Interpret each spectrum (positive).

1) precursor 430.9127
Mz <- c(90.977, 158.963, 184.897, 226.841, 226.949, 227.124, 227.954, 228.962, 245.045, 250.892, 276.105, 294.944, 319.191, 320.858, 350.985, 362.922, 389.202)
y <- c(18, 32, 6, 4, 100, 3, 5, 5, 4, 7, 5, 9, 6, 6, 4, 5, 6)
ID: Likely inorganic or metal-containing ion. Observed at 14.6 min.

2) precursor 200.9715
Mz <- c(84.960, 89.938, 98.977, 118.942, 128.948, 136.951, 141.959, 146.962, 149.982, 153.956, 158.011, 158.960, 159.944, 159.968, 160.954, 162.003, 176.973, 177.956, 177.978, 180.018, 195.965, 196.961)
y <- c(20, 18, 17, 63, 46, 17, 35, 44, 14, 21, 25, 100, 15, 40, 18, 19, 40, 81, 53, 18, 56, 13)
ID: Losses from the precursor: C2H2O to 158.960. Best ion formula, uncertain: C9H3ClNaO2+. A better scan would help confirm this. Some main peaks are unassigned, so the spectrum may be mixed. Observed at 14.8 min.

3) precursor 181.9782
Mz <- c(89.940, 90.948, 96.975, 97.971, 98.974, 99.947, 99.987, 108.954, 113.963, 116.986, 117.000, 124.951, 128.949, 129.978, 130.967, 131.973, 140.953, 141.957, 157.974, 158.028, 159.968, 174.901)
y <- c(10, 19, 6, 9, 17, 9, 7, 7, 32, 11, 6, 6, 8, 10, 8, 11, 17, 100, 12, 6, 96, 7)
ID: Likely inorganic or metal-containing ion. A better scan would help confirm this. Observed at 14.7 min.

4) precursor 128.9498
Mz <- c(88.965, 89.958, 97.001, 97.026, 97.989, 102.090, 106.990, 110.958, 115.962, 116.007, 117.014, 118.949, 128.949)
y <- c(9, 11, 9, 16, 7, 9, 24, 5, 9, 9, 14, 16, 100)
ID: Best ion formula, uncertain: C2H3Cl2O2+. A better scan would help confirm this. Observed at 14.9 min.

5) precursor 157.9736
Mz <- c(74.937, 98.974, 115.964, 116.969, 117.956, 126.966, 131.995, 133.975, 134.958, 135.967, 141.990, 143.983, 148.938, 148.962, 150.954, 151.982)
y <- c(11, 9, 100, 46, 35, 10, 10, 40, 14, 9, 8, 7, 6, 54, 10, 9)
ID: Likely inorganic or metal-containing ion. Observed at 14.7 min.

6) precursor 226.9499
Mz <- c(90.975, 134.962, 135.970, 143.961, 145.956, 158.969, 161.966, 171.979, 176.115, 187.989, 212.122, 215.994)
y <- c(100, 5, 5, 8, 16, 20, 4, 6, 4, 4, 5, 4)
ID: Reads as salt cluster ion (C3HO4F3Na3+). A better scan would help confirm this. Observed at 14.5 min.

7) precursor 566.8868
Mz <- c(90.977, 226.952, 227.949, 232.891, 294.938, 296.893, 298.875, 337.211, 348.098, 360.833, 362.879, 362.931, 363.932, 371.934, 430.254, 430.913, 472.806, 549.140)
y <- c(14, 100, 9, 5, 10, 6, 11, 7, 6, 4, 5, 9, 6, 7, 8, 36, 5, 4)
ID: Likely inorganic or metal-containing ion. Observed at 14.6 min.

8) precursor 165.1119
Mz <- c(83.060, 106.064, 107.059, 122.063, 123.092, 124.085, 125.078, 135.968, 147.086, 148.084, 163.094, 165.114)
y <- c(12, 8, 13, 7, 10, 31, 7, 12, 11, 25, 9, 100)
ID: Losses from the precursor: NH3 to 148.084. Best ion formula, uncertain: C8H13N4+. A better scan would help confirm this. Observed at 14.6 min.

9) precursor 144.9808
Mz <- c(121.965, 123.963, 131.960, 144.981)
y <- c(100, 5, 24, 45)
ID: Likely inorganic or metal-containing ion. Observed at 14.6 min.

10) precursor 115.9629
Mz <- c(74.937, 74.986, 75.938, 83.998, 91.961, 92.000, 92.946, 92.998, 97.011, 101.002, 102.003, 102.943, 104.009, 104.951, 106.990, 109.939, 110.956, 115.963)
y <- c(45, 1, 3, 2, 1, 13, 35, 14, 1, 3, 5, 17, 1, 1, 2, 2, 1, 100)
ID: Likely inorganic or metal-containing ion. A better scan would help confirm this. Observed at 14.7 min.

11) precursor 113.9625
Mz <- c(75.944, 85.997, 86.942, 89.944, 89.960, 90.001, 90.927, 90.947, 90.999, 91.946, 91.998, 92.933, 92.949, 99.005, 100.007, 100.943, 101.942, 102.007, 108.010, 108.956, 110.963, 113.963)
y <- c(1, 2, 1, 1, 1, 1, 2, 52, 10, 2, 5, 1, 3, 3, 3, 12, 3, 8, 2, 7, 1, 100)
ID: Reads as iron adduct ion (FeC2H4NO+). A better scan would help confirm this. Observed at 14.7 min.

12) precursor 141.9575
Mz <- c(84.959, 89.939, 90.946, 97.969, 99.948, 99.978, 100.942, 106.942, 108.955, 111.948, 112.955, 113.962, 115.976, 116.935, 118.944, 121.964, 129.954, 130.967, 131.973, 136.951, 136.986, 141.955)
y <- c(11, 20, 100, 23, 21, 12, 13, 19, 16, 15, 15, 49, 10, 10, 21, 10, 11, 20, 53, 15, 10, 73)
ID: Likely inorganic or metal-containing ion. Observed at 14.9 min.

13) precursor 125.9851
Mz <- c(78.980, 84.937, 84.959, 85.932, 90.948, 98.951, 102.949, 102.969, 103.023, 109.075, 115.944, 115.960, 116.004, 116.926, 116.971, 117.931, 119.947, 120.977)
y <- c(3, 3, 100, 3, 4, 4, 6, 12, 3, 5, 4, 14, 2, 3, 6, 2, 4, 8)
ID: Reads as calcium adduct ion (CaC3H4NO2+). Observed at 14.8 min.

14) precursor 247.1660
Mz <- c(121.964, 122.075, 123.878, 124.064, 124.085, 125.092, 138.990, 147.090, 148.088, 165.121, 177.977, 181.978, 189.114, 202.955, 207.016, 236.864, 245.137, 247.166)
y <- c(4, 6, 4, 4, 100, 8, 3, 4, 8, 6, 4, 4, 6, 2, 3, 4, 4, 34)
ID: The ion is C12H19N6+. A better scan would help confirm this. Observed at 14.6 min.

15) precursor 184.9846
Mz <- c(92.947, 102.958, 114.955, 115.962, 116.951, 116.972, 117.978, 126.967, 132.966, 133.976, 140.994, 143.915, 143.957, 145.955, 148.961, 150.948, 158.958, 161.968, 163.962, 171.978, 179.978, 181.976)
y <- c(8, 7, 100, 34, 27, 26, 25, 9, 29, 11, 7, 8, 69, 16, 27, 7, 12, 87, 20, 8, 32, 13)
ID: Likely inorganic or metal-containing ion. Observed at 14.7 min.

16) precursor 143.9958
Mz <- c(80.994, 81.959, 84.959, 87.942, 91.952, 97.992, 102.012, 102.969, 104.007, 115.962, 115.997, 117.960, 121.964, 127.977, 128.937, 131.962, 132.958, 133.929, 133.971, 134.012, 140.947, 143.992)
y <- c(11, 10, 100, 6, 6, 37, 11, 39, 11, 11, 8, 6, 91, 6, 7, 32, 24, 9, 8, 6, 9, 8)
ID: Likely inorganic or metal-containing ion. Observed at 14.8 min.

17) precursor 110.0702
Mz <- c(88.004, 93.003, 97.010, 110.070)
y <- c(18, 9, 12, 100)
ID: Best ion formula, uncertain: C5H8N3+. A better scan would help confirm this. Observed at 14.6 min.

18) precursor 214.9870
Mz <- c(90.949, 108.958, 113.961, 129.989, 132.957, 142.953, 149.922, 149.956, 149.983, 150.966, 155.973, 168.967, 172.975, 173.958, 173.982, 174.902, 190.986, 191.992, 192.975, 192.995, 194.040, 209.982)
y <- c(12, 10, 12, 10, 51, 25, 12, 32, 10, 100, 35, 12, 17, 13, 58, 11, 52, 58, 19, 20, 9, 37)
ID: Likely inorganic or metal-containing ion. A better scan would help confirm this. Observed at 14.9 min.

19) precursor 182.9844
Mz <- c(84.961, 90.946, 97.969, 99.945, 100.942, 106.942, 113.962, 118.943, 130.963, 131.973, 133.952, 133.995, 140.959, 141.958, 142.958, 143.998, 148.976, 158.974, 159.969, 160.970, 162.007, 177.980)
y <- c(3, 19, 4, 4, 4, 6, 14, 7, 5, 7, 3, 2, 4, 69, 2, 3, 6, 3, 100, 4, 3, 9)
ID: Likely inorganic or metal-containing ion. Observed at 14.9 min.

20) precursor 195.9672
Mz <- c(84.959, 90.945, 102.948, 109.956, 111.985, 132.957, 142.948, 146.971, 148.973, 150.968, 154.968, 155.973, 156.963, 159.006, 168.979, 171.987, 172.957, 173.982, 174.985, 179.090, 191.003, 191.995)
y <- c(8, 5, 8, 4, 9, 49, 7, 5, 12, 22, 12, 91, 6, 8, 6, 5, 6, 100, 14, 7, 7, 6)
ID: Likely inorganic or metal-containing ion. Observed at 14.9 min.

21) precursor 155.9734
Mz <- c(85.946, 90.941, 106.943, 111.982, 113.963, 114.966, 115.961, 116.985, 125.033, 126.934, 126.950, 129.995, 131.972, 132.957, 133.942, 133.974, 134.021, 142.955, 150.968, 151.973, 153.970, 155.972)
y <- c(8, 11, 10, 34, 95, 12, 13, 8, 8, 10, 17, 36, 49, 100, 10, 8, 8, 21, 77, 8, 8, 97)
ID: Likely inorganic or metal-containing ion. Observed at 14.9 min.

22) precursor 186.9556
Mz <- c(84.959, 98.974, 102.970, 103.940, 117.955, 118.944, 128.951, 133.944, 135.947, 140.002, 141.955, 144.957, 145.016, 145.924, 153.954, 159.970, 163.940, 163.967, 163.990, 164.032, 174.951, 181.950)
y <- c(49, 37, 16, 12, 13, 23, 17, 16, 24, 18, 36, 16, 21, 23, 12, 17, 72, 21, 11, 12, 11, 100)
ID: Likely inorganic or metal-containing ion. A better scan would help confirm this. Observed at 14.8 min.

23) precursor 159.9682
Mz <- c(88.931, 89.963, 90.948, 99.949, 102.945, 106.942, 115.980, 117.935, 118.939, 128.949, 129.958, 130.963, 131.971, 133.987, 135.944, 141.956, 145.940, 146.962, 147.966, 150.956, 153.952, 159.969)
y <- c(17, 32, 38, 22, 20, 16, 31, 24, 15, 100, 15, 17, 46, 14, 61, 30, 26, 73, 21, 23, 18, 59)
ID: Likely inorganic or metal-containing ion. Observed at 14.9 min.

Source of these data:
MS platform: maXis 4G
Run type: blank
Title: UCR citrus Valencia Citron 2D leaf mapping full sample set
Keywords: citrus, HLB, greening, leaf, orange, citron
